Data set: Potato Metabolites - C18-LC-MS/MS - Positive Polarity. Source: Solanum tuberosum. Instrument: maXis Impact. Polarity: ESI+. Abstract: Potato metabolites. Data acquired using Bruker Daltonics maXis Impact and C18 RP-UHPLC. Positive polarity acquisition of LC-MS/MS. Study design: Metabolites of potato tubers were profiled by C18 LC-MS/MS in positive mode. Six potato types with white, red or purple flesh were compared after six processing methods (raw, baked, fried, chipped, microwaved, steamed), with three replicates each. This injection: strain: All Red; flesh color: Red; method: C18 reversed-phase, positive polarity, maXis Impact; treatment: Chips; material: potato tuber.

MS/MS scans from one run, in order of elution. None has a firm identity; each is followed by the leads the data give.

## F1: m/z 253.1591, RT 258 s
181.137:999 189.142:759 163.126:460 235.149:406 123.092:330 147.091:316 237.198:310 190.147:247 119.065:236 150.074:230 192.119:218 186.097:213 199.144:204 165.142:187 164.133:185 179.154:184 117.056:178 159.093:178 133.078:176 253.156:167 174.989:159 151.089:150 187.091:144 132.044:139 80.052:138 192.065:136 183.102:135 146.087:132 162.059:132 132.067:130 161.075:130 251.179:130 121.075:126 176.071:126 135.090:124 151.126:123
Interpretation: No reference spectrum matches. Formula: undetermined. Mass differences fit H2O to 235.149.

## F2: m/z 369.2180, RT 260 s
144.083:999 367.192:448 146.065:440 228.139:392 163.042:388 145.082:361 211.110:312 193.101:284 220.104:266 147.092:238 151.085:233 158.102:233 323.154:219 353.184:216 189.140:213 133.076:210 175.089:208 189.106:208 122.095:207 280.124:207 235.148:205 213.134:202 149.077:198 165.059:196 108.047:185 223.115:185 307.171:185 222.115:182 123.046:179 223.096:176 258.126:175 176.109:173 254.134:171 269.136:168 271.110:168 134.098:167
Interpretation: Ion formula probably C22H29N2O3+. Some main peaks are unassigned, so the spectrum may be mixed.

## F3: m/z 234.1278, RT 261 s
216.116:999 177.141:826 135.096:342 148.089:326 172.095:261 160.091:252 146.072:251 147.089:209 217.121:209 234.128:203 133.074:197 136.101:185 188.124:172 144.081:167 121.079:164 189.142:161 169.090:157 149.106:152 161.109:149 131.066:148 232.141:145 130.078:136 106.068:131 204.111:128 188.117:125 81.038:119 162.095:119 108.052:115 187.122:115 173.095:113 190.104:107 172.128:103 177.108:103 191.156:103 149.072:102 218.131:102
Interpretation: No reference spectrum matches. Formula: undetermined. Mass differences fit H2O to 216.116.

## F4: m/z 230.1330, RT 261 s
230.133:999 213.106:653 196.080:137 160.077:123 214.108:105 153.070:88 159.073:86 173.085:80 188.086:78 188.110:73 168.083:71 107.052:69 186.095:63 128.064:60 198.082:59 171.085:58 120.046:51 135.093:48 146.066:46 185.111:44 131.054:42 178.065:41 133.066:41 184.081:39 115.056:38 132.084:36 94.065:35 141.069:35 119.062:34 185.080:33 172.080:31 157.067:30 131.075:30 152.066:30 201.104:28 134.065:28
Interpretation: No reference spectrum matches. Formula candidates: C10H20N3OS+ (score 0.45, explains 48%). Mass differences fit NH3 to 213.106, C3H6 to 188.086. Low-mass fragments fit 94.065 C6H8N+.

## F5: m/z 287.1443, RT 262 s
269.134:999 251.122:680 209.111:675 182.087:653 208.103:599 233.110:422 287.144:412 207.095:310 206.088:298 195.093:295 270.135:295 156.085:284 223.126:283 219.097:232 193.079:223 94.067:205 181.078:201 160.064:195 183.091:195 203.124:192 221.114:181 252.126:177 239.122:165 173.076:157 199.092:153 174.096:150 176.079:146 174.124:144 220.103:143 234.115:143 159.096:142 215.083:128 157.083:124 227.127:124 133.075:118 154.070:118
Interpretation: Probably not a sample metabolite as such: calcium adduct ion, CaC15H23N2O+. (p = 0.71)

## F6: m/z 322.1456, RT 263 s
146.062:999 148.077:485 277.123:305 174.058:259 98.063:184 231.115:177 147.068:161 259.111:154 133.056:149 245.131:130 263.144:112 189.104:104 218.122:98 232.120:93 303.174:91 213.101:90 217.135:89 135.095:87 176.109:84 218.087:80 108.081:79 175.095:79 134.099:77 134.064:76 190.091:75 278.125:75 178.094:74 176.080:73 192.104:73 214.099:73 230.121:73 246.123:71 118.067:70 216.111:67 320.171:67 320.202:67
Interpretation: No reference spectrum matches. Formula: undetermined. Mass differences fit CH3NO to 277.123. Low-mass fragments fit 108.081 C7H10N+.

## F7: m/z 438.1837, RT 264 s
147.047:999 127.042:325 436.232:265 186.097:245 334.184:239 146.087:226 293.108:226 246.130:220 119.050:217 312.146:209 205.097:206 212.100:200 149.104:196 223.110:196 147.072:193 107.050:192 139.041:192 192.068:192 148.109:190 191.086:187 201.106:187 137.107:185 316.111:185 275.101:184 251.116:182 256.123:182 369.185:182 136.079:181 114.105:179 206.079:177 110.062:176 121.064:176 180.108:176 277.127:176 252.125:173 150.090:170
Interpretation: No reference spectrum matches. Formula: undetermined. Low-mass fragments fit 137.107 C8H13N2+, 107.050 C7H7O+.

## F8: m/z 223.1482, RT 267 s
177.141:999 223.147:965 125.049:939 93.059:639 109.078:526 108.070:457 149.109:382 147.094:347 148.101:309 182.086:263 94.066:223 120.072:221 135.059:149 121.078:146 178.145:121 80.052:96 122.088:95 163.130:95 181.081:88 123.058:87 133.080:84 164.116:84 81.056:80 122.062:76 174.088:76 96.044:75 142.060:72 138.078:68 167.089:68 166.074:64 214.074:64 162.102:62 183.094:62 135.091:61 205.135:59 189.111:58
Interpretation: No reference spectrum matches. Formula: undetermined.

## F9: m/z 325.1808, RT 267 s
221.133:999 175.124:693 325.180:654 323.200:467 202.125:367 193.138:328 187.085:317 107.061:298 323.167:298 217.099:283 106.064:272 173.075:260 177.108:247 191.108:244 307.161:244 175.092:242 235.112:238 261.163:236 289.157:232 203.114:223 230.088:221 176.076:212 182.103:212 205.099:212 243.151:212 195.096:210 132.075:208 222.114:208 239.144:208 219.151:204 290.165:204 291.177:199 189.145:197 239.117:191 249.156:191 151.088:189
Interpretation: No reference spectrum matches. Formula: undetermined. Mass differences fit CH2O2 + H2O to 261.163, C5H8O4 to 193.138.

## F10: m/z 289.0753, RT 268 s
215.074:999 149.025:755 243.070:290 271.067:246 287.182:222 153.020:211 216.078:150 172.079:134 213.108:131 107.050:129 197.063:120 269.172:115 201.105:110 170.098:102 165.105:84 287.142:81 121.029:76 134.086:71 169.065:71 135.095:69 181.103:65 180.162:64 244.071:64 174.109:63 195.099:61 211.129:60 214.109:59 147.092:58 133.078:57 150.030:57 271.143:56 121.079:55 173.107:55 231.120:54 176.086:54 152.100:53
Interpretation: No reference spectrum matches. Formula: undetermined. Mass differences fit CH2O2 to 243.070, C2H2O3 to 215.074. Low-mass fragments fit 107.050 C7H7O+.

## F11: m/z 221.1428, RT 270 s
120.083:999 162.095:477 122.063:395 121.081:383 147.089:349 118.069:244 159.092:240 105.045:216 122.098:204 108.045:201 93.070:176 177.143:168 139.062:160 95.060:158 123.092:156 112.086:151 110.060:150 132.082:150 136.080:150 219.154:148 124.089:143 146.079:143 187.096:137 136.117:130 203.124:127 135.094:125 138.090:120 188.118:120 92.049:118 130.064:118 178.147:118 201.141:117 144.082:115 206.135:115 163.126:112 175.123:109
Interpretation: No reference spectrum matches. Formula: undetermined. Low-mass fragments fit 122.098 C8H12N+.

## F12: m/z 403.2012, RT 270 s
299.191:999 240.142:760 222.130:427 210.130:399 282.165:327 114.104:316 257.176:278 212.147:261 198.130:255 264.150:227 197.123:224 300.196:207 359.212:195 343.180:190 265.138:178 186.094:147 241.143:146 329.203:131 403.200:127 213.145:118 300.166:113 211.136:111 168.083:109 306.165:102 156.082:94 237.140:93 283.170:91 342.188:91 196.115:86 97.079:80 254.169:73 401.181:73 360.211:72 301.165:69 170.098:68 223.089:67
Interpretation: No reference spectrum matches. Formula: undetermined. Mass differences fit CO2 to 359.212, C2H4O2 to 343.180, C2H2O3 to 329.203.

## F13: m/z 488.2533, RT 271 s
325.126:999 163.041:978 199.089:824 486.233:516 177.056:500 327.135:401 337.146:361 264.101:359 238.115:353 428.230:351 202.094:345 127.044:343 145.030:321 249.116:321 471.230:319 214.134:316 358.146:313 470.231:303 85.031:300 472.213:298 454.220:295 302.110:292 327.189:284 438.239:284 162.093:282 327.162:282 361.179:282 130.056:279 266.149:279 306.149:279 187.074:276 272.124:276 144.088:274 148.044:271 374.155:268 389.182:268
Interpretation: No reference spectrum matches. Formula: undetermined. Mass differences fit C2H4O2 to 428.230.

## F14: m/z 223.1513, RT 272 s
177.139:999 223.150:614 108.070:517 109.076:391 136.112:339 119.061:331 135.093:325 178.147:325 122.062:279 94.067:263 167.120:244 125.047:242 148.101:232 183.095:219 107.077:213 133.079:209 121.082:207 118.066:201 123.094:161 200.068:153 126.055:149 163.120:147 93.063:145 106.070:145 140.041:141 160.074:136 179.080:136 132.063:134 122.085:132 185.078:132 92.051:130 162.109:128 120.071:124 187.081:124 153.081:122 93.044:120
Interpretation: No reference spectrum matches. Formula: undetermined.

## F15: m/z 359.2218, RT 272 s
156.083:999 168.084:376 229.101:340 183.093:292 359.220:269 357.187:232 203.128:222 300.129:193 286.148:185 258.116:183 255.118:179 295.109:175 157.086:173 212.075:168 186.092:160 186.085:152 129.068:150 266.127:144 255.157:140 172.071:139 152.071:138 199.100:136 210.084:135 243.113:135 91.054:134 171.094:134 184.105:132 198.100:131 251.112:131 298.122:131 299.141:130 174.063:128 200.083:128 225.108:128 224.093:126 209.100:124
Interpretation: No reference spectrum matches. Formula: undetermined. Low-mass fragments fit 91.054 C7H7+.

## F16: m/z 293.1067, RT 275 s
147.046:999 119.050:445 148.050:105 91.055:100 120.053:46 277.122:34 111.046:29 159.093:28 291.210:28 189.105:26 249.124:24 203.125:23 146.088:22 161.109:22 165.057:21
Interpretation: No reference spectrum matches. Formula candidates: C13H17N4O2S+ (score 0.31, explains 69%). Low-mass fragments fit 91.055 C7H7+.
